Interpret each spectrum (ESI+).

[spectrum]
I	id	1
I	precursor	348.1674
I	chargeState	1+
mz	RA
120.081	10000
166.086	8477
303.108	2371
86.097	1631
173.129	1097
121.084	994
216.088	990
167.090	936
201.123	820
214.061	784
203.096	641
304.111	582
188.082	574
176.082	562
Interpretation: Low-mass fragments fit 173.129 C8H17N2O2+, 120.081 C8H10N+, 86.097 C5H12N+. No confident formula. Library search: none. Observed at 35 s.

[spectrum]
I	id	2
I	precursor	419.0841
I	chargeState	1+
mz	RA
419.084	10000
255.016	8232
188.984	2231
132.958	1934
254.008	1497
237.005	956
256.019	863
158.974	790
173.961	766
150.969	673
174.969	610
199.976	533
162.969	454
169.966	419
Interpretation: Tentative formulas, best first: C12H20N4NaO9S+ 0.25. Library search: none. Observed at 33 s.

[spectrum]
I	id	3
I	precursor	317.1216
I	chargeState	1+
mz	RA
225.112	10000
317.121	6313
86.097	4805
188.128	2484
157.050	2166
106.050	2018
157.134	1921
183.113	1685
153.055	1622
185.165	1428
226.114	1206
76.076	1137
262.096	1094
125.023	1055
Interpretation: Low-mass fragments fit 153.055 C8H9O3+, 125.023 C6H5O3+, 106.050 C3H8NO3+, 86.097 C5H12N+, 76.076 C3H10NO+. No confident formula. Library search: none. Observed at 36 s.

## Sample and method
Sample origin: Homo sapiens
Instrument: Q Exactive
Preparation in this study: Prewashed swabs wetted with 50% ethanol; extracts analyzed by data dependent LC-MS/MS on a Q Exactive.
Extract: 50% ethanol swab
Material: skin and surface swab
Dataset: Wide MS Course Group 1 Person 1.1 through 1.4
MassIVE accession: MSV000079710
